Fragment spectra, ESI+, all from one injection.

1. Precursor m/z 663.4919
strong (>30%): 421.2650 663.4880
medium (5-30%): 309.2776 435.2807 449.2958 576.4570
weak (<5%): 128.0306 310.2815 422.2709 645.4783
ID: [M+Na]+ of C36H68N2O7; a weak lead is Topostin D (D640), CCCCCCCCCCCCCC(CC(=O)NCC(=O)NC(CO)C(=O)O)OC(=O)CCCCCCCCCCCC(C)C or something close to it. Likely class: Carboxylic acids and derivatives. Confidence 0.52. It comes off at 12.4 min.
Candidates for C36H68N2O7 [M+Na]+, with the chance of each: 0.30 CC(C)CCCCCCCCCCCC(=O)OC(CCCCCCCCCCC(C)C)CC(=O)NCC(=O)NC(CO)C(=O)O; 0.07 Topostin D (D640), CCCCCCCCCCCCCC(CC(=O)NCC(=O)NC(CO)C(=O)O)OC(=O)CCCCCCCCCCCC(C)C; 0.05 NAGlySer 15:0/16:0, CCCCCCCCCCCCCCC(=O)OC(CCCCCCCC)CCCCCCC(=O)NCC(=O)NC(CO)C(=O)O; 0.04 CC(C)CCCCCCCCCCCC(CC(=O)NCC(=O)NC(CO)C(=O)O)OC(=O)CCCCCCCCCCC(C)C (in silico); 0.54 none of these
Fragment ions: 128.0306 C3H7NNaO3+; 309.2776 C20H37O2+; 421.2650 C21H38N2NaO5+; 435.2807 C22H40N2NaO5+; 449.2958 C23H42N2NaO5+; 576.4570 C33H63NNaO5+ (loss of C3H5NO2); 645.4783 C36H66N2NaO6+ (loss of H2O); 663.4880 precursor

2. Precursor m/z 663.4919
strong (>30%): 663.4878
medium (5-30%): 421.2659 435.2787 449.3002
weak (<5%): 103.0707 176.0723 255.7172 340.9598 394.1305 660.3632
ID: Composition C36H68N2NaO7+; not identified further. A better scan would help confirm this. It comes off at 12.4 min.

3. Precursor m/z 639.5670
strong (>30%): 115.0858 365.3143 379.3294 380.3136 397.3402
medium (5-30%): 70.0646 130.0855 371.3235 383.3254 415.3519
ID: [M+H]+ of C38H74N2O5; a weak lead is 5-amino-2-(7-icosanoyloxytridecanoylamino)pentanoic acid, CCCCCCCCCCCCCCCCCCCC(=O)OC(CCCCCC)CCCCCC(=O)NC(CCCN)C(=O)O or something close to it. Confidence 0.52. It comes off at 12.4 min.
Fragment ions: 70.0646 C4H8N+; 115.0858 C5H11N2O+; 130.0855 C6H12NO2+; 365.3143 C22H41N2O2+; 379.3294 C23H43N2O2+; 380.3136 C23H42NO3+; 383.3254 C22H43N2O3+; 397.3402 C23H45N2O3+; 415.3519 C23H47N2O4+

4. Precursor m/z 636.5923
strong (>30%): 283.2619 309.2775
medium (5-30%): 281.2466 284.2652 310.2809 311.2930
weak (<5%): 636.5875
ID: Likely formula C40H78NO4 ([M]+, ion C40H78NO4+). Confidence 0.87. It comes off at 12.4 min.
Candidates for C40H78NO4 [M]+, with the chance of each: 0.21 CCCCCCCCC=CCCCCCCCC(=O)OCC[N+](C)(C)CCOC(=O)CCCCCCCCCCCCCCC (in silico); 0.79 none of these
Fragment ions: 281.2466 C18H33O2+; 283.2619 C18H35O2+; 309.2775 C20H37O2+; 311.2930 C20H39O2+; 636.5875 precursor

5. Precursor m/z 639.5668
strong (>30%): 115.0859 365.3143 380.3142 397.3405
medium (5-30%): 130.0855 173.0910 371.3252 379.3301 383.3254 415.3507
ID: [M+H]+ of C38H74N2O5; a weak lead is 5-amino-2-(7-icosanoyloxytridecanoylamino)pentanoic acid, CCCCCCCCCCCCCCCCCCCC(=O)OC(CCCCCC)CCCCCC(=O)NC(CCCN)C(=O)O or something close to it. Confidence 0.52. It comes off at 12.4 min.
Fragment ions: 115.0859 C5H11N2O+; 130.0855 C6H12NO2+; 173.0910 C7H13N2O3+; 365.3143 C22H41N2O2+; 371.3252 C21H43N2O3+; 379.3301 C23H43N2O2+; 380.3142 C23H42NO3+; 383.3254 C22H43N2O3+; 397.3405 C23H45N2O3+; 415.3507 C23H47N2O4+

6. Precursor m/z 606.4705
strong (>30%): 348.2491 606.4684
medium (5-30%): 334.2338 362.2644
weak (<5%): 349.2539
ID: Tentative composition C34H65NNaO6+. Confidence 0.66. It comes off at 12.5 min.
Fragment ions: 334.2338 C18H33NNaO3+; 348.2491 C19H35NNaO3+; 362.2644 C20H37NNaO3+; 606.4684 precursor

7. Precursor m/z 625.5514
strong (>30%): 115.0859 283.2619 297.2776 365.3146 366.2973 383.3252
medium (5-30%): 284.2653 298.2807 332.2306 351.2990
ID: Likely formula C37H72N2O5 ([M+H]+, ion C37H73N2O5+). Likely class: Carboxylic acids and derivatives. Confidence 0.95. It comes off at 12.5 min.
Candidates for C37H72N2O5 [M+H]+, with the chance of each: 0.07 Ornithine-containing lipid, CC(C)CCCCCCCCCCCC(=O)OC(CCCCCCCCCCCC(C)C)CC(=O)NC(CCCN)C(=O)O; 0.04 CCCCCCCCCCCCCCCC(=O)OC(CCCCCCCC)CCCCCCC(=O)NC(CCCN)C(=O)O; 0.89 none of these
Fragment ions: 115.0859 C5H11N2O+; 283.2619 C18H35O2+; 297.2776 C19H37O2+; 351.2990 C21H39N2O2+; 365.3146 C22H41N2O2+; 366.2973 C22H40NO3+; 383.3252 C22H43N2O3+

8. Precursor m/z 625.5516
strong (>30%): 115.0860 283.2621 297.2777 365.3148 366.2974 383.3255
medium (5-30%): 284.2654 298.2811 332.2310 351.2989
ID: Likely formula C37H72N2O5 ([M+H]+, ion C37H73N2O5+). Likely class: Carboxylic acids and derivatives. Confidence 0.94. It comes off at 12.5 min.
Candidates for C37H72N2O5 [M+H]+, with the chance of each: 0.07 Ornithine-containing lipid, CC(C)CCCCCCCCCCCC(=O)OC(CCCCCCCCCCCC(C)C)CC(=O)NC(CCCN)C(=O)O; 0.04 CCCCCCCCCCCCCCCC(=O)OC(CCCCCCCC)CCCCCCC(=O)NC(CCCN)C(=O)O; 0.89 none of these
Fragment ions: 115.0860 C5H11N2O+; 283.2621 C18H35O2+; 297.2777 C19H37O2+; 351.2989 C21H39N2O2+; 365.3148 C22H41N2O2+; 366.2974 C22H40NO3+; 383.3255 C22H43N2O3+

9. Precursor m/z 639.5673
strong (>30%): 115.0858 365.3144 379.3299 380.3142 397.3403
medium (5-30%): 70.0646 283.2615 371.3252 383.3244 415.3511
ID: [M+H]+ of C38H74N2O5; a weak lead is 5-amino-2-(7-icosanoyloxytridecanoylamino)pentanoic acid, CCCCCCCCCCCCCCCCCCCC(=O)OC(CCCCCC)CCCCCC(=O)NC(CCCN)C(=O)O or something close to it. Confidence 0.52. It comes off at 12.6 min.
Fragment ions: 70.0646 C4H8N+; 115.0858 C5H11N2O+; 283.2615 C18H35O2+; 365.3144 C22H41N2O2+; 371.3252 C21H43N2O3+; 379.3299 C23H43N2O2+; 380.3142 C23H42NO3+; 383.3244 C22H43N2O3+; 397.3403 C23H45N2O3+; 415.3511 C23H47N2O4+

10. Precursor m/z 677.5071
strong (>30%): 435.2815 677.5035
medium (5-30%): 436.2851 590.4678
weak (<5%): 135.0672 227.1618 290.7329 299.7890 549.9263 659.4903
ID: Tentative composition C37H70N2NaO7+. Confidence 0.64. It comes off at 12.8 min.
Candidates for C37H70N2O7 [M+Na]+, with the chance of each: 0.36 CC(C)CCCCCCCCCCCC(=O)OC(CCCCCCCCCCCC(C)C)CC(=O)NCC(=O)NC(CO)C(=O)O; 0.64 none of these
Fragment ions: 435.2815 C22H40N2NaO5+; 677.5035 precursor

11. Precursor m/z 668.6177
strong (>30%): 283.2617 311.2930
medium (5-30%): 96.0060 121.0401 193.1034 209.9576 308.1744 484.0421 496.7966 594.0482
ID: Composition C41H82NO5+; not identified further. A better scan would help confirm this. It comes off at 12.9 min.

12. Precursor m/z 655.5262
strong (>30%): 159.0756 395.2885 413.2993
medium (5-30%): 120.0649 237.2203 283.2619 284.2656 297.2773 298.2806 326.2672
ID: [M+H]+ of C37H70N2O7; a weak lead is CC(C)CCCCCCCCCCCC(=O)OC(CCCCCCCCCCCC(C)C)CC(=O)NCC(=O)NC(CO)C(=O)O or something close to it. Confidence 0.51. It comes off at 12.9 min.
Fragment ions: 120.0649 C4H10NO3+; 159.0756 C6H11N2O3+; 237.2203 C16H29O+; 283.2619 C18H35O2+; 297.2773 C19H37O2+; 326.2672 C19H36NO3+; 395.2885 C22H39N2O4+; 413.2993 C22H41N2O5+

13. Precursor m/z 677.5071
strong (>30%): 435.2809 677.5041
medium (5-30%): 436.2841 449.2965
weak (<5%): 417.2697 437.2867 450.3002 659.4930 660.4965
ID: [M+Na]+ of C37H70N2O7; a weak lead is CC(C)CCCCCCCCCCCC(=O)OC(CCCCCCCCCCCC(C)C)CC(=O)NCC(=O)NC(CO)C(=O)O or something close to it. Confidence 0.51. It comes off at 12.9 min.
Candidates for C37H70N2O7 [M+Na]+, with the chance of each: 0.35 CC(C)CCCCCCCCCCCC(=O)OC(CCCCCCCCCCCC(C)C)CC(=O)NCC(=O)NC(CO)C(=O)O; 0.06 NAGlySer 15:0/17:0, CCCCCCCCCCCCCCC(=O)OC(CCCCCCCC)CCCCCCCC(=O)NCC(=O)NC(CO)C(=O)O; 0.59 none of these
Fragment ions: 435.2809 C22H40N2NaO5+; 449.2965 C23H42N2NaO5+; 659.4930 C37H68N2NaO6+ (loss of H2O); 677.5041 precursor

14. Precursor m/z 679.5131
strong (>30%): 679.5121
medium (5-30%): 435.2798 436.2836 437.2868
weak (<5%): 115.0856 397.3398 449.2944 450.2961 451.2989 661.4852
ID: Small ions: 115.0856 C5H11N2O+. No confident formula. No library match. It comes off at 13.0 min.

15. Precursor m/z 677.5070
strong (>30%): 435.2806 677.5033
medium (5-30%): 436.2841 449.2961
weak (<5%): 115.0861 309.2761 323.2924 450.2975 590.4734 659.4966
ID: [M+Na]+ of C37H70N2O7; a weak lead is CC(C)CCCCCCCCCCCC(=O)OC(CCCCCCCCCCCC(C)C)CC(=O)NCC(=O)NC(CO)C(=O)O or something close to it. Confidence 0.51. It comes off at 13.0 min.
Candidates for C37H70N2O7 [M+Na]+, with the chance of each: 0.35 CC(C)CCCCCCCCCCCC(=O)OC(CCCCCCCCCCCC(C)C)CC(=O)NCC(=O)NC(CO)C(=O)O; 0.06 NAGlySer 15:0/17:0, CCCCCCCCCCCCCCC(=O)OC(CCCCCCCC)CCCCCCCC(=O)NCC(=O)NC(CO)C(=O)O; 0.59 none of these
Fragment ions: 115.0861 C5H11N2O+; 435.2806 C22H40N2NaO5+; 449.2961 C23H42N2NaO5+; 677.5033 precursor

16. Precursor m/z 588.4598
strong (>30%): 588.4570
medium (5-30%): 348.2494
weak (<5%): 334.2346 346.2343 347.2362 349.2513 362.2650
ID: Likely formula C34H63NO5 ([M+Na]+, ion C34H63NNaO5+). Likely class: Carboxylic acids and derivatives. Confidence 0.97. It comes off at 13.0 min.
Candidates for C34H63NO5 [M+Na]+, with the chance of each: 0.30 CC(C)CCCCCCCC=CCCC(=O)OC(CCCCCCCCCCCC(C)C)CC(=O)NCC(=O)O; 0.14 CCCCCC=CCCCCCCCC(=O)OC(CCCCCCCC)CCCCCCCC(=O)NCC(=O)O; 0.03 2-[9-[(Z)-tetradec-9-enoyl]oxyoctadecanoylamino]acetic acid, CCCCC=CCCCCCCCC(=O)OC(CCCCCCCCC)CCCCCCCC(=O)NCC(=O)O; 0.53 none of these
Fragment ions: 346.2343 C19H33NNaO3+; 348.2494 C19H35NNaO3+; 362.2650 C20H37NNaO3+; 588.4570 precursor

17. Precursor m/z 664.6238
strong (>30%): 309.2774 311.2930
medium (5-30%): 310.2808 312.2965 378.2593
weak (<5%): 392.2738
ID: Tentative composition C42H82NO4+. A better scan would help confirm this. Confidence 0.74. It comes off at 13.0 min.
Fragment ions: 309.2774 C20H37O2+; 311.2930 C20H39O2+

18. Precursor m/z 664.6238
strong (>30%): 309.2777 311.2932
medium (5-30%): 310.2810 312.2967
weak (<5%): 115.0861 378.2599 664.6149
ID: Tentative composition C42H82NO4+. A better scan would help confirm this. Confidence 0.74. It comes off at 13.1 min.
Fragment ions: 309.2777 C20H37O2+; 311.2932 C20H39O2+; 664.6149 precursor

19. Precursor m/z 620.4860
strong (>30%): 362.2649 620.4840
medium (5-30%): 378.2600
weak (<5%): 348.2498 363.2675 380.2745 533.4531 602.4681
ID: Tentative formulas, best first: C35H67NNaO6+ 0.14. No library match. It comes off at 13.1 min.

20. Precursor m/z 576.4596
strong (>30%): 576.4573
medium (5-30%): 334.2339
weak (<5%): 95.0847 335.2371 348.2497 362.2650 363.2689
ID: [M+Na]+ of C33H63NO5; probably NAGly 15:0/16:0, CCCCCCCCCCCCCCC(=O)OC(CCCCCCCC)CCCCCCC(=O)NCC(=O)O or a near isomer. Confidence 0.88. It comes off at 13.1 min.
Candidates for C33H63NO5 [M+Na]+, with the chance of each: 0.29 Topostin B-553, CCCCCCCCCCCCCC(CC(=O)NCC(=O)O)OC(=O)CCCCCCCCCCCC(C)C; 0.26 NAGly 15:0/16:0, CCCCCCCCCCCCCCC(=O)OC(CCCCCCCC)CCCCCCC(=O)NCC(=O)O; 0.08 CC(C)CCCCCCCCCCCC(=O)OC(CCCCCCCCCCC(C)C)CC(=O)NCC(=O)O; 0.05 CC(C)CCCCCCCCCCCC(CC(=O)NCC(=O)O)OC(=O)CCCCCCCCCCC(C)C; 0.32 none of these
Fragment ions: 334.2339 C18H33NNaO3+; 348.2497 C19H35NNaO3+; 362.2650 C20H37NNaO3+; 576.4573 precursor

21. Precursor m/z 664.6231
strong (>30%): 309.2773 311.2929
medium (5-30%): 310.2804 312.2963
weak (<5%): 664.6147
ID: Tentative composition C42H82NO4+. A better scan would help confirm this. Confidence 0.78. It comes off at 13.2 min.
Fragment ions: 309.2773 C20H37O2+; 311.2929 C20H39O2+; 664.6147 precursor

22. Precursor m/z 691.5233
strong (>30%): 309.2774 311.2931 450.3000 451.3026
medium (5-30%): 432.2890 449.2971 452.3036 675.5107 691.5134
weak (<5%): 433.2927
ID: Likely formula C38H72N2O7 ([M+Na]+, ion C38H72N2NaO7+). A better scan would help confirm this. Confidence 0.86. It comes off at 13.2 min.
Candidates for C38H72N2O7 [M+Na]+, with the chance of each: 0.08 CC(C)CCCCCCCCCCCC(=O)OC(CCCCCCCCCCCC(C)C)CC(=O)NCCC(=O)NC(CO)C(=O)O; 0.08 COC(=O)C(CO)NC(=O)CNC(=O)CC(CCCCCCCCCCCC(C)C)OC(=O)CCCCCCCCCCCC(C)C (in silico); 0.03 CC(C)CCCCCCCCCCCC(=O)OC(CCCCCCCCCCCC(C)C)CC(=O)NCC(=O)NC(C(=O)O)C(C)O; 0.81 none of these
Fragment ions: 309.2774 C20H37O2+; 311.2931 C20H39O2+; 449.2971 C23H42N2NaO5+; 451.3026 C26H43O6+; 691.5134 precursor

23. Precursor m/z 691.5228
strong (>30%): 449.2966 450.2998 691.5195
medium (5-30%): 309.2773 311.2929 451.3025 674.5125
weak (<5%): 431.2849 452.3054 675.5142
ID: Likely formula C38H72N2O7 ([M+Na]+, ion C38H72N2NaO7+). It comes off at 13.3 min.

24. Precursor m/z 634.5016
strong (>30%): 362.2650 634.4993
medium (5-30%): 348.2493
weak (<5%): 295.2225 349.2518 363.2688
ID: Likely formula C36H69NO6 ([M+Na]+, ion C36H69NNaO6+). Likely class: Carboxylic acids and derivatives. A better scan would help confirm this. Confidence 0.76. It comes off at 13.3 min.
Candidates for C36H69NO6 [M+Na]+, with the chance of each: 0.36 CC(C)CCCCCCCCCCCC(O)CC(=O)OC(CCCCCCCCCCCC(C)C)CC(=O)NCC(=O)O; 0.64 none of these
Fragment ions: 348.2493 C19H35NNaO3+; 362.2650 C20H37NNaO3+; 634.4993 precursor

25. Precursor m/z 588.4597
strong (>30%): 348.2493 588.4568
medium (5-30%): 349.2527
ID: Likely formula C34H63NO5 ([M+Na]+, ion C34H63NNaO5+). Likely class: Carboxylic acids and derivatives. Confidence 0.98. It comes off at 13.3 min.
Candidates for C34H63NO5 [M+Na]+, with the chance of each: 0.30 CC(C)CCCCCCCC=CCCC(=O)OC(CCCCCCCCCCCC(C)C)CC(=O)NCC(=O)O; 0.14 CCCCCC=CCCCCCCCC(=O)OC(CCCCCCCC)CCCCCCCC(=O)NCC(=O)O; 0.03 2-[9-[(Z)-tetradec-9-enoyl]oxyoctadecanoylamino]acetic acid, CCCCC=CCCCCCCCC(=O)OC(CCCCCCCCC)CCCCCCCC(=O)NCC(=O)O; 0.53 none of these
Fragment ions: 348.2493 C19H35NNaO3+; 588.4568 precursor

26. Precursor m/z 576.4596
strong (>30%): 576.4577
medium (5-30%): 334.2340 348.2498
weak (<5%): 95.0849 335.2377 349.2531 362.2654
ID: Likely formula C33H63NO5 ([M+Na]+, ion C33H63NNaO5+). Likely class: Carboxylic acids and derivatives. Confidence 0.96. It comes off at 13.3 min.
Candidates for C33H63NO5 [M+Na]+, with the chance of each: 0.19 CC(C)CCCCCCCCCCCC(CC(=O)NCC(=O)O)OC(=O)CCCCCCCCCCC(C)C; 0.09 2-(9-tetradecanoyloxyheptadecanoylamino)acetic acid, CCCCCCCCCCCCCC(=O)OC(CCCCCCCC)CCCCCCCC(=O)NCC(=O)O; 0.04 CCCCCCCCCCCCCC(=O)OC(CCCCCCCCCCCC(C)C)CC(=O)NCC(=O)O; 0.68 none of these
Fragment ions: 334.2340 C18H33NNaO3+; 348.2498 C19H35NNaO3+; 362.2654 C20H37NNaO3+; 576.4577 precursor

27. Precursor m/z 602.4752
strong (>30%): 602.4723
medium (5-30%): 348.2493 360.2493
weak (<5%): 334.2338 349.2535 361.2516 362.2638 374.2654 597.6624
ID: Likely formula C35H65NO5 ([M+Na]+, ion C35H65NNaO5+). Confidence 0.98. It comes off at 13.3 min.
Candidates for C35H65NO5 [M+Na]+, with the chance of each: 0.13 COC(=O)CNC(=O)CC(CCCCCCCCCCCC(C)C)OC(=O)CCC=CCCCCCCCC(C)C; 0.07 2-[[(Z)-8-pentadecanoyloxyoctadec-9-enoyl]amino]acetic acid, CCCCCCCCC=CC(CCCCCCC(=O)NCC(=O)O)OC(=O)CCCCCCCCCCCCCC; 0.80 none of these
Fragment ions: 348.2493 C19H35NNaO3+; 360.2493 C20H35NNaO3+; 362.2638 C20H37NNaO3+; 374.2654 C21H37NNaO3+; 602.4723 precursor

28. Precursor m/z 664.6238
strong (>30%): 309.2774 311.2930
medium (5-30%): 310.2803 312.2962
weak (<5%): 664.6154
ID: Tentative composition C42H82NO4+. A better scan would help confirm this. Confidence 0.78. It comes off at 13.4 min.
Fragment ions: 309.2774 C20H37O2+; 311.2930 C20H39O2+; 664.6154 precursor

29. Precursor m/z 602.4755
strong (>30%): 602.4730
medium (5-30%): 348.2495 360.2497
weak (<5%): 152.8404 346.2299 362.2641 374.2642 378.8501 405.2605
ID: Likely formula C35H65NO5 ([M+Na]+, ion C35H65NNaO5+). Likely class: Carboxylic acids and derivatives. Confidence 0.98. It comes off at 13.4 min.
Candidates for C35H65NO5 [M+Na]+, with the chance of each: 0.13 COC(=O)CNC(=O)CC(CCCCCCCCCCCC(C)C)OC(=O)CCC=CCCCCCCCC(C)C; 0.07 2-[[(Z)-8-pentadecanoyloxyoctadec-9-enoyl]amino]acetic acid, CCCCCCCCC=CC(CCCCCCC(=O)NCC(=O)O)OC(=O)CCCCCCCCCCCCCC; 0.80 none of these
Fragment ions: 348.2495 C19H35NNaO3+; 360.2497 C20H35NNaO3+; 362.2641 C20H37NNaO3+; 374.2642 C21H37NNaO3+; 602.4730 precursor

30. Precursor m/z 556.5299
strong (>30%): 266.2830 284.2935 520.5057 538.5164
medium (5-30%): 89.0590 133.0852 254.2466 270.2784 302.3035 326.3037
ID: Likely the lipid Cer 34:0;O3 (C34H69NO4, [M+H]+). Confidence 0.90. It comes off at 13.4 min.
Fragment ions: 254.2466 C16H32NO+; 266.2830 C18H36N+; 270.2784 C17H36NO+; 284.2935 C18H38NO+; 302.3035 C18H40NO2+; 326.3037 C20H40NO2+; 520.5057 C34H66NO2+ (loss of 2 H2O); 538.5164 C34H68NO3+ (loss of H2O)

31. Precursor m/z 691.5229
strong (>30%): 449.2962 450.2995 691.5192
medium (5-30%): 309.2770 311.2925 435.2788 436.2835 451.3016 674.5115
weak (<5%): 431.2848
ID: Likely formula C38H72N2O7 ([M+Na]+, ion C38H72N2NaO7+). Confidence 0.88. It comes off at 13.5 min.
Candidates for C38H72N2O7 [M+Na]+, with the chance of each: 0.10 CC(C)CCCCCCCCCCCC(=O)OC(CCCCCCCCCCCC(C)C)CC(=O)NCCC(=O)NC(CO)C(=O)O; 0.10 COC(=O)C(CO)NC(=O)CNC(=O)CC(CCCCCCCCCCCC(C)C)OC(=O)CCCCCCCCCCCC(C)C (in silico); 0.04 CC(C)CCCCCCCCCCCC(=O)OC(CCCCCCCCCCCC(C)C)CC(=O)NCC(=O)NC(C(=O)O)C(C)O; 0.03 CC(C)CCCCCCCCCCCCC(CC(=O)NCC(=O)NC(CO)C(=O)O)OC(=O)CCCCCCCCCCCC(C)C (in silico); 0.73 none of these
Fragment ions: 309.2770 C20H37O2+; 311.2925 C20H39O2+; 449.2962 C23H42N2NaO5+; 691.5192 precursor

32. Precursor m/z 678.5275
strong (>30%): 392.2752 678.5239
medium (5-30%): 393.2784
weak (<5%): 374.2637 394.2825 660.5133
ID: Likely formula C38H73NO7 ([M+Na]+, ion C38H73NNaO7+). Confidence 0.77. It comes off at 13.5 min.
Fragment ions: 392.2752 C21H39NNaO4+; 678.5239 precursor

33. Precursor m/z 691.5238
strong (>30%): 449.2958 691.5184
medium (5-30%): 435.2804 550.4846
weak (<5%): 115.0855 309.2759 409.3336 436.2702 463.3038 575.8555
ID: Likely formula C38H72N2O7 ([M+Na]+, ion C38H72N2NaO7+). A better scan would help confirm this. Confidence 0.80. It comes off at 13.7 min.
Candidates for C38H72N2O7 [M+Na]+, with the chance of each: 0.07 CC(C)CCCCCCCCCCCC(=O)OC(CCCCCCCCCCCC(C)C)CC(=O)NCCC(=O)NC(CO)C(=O)O; 0.07 COC(=O)C(CO)NC(=O)CNC(=O)CC(CCCCCCCCCCCC(C)C)OC(=O)CCCCCCCCCCCC(C)C (in silico); 0.03 CC(C)CCCCCCCCCCCC(=O)OC(CCCCCCCCCCCC(C)C)CC(=O)NCC(=O)NC(C(=O)O)C(C)O; 0.83 none of these
Fragment ions: 115.0855 C5H11N2O+; 435.2804 C22H40N2NaO5+; 449.2958 C23H42N2NaO5+; 691.5184 precursor

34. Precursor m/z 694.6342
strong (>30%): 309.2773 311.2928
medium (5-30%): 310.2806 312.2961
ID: Tentative composition C43H84NO5+. Confidence 0.59. It comes off at 13.7 min.
Candidates for C43H84NO5 [M]+, with the chance of each: 0.48 CCCCCCCCC=CCCCCCCCC(=O)OCC[N+](C)(CCO)CCOC(=O)CCCCCCCCCCCCCCCCC; 0.52 none of these
Fragment ions: 309.2773 C20H37O2+; 311.2928 C20H39O2+

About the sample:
Source given for the study: environmental samples
Mass spectrometer: LTQ Orbitrap Elite
Sample: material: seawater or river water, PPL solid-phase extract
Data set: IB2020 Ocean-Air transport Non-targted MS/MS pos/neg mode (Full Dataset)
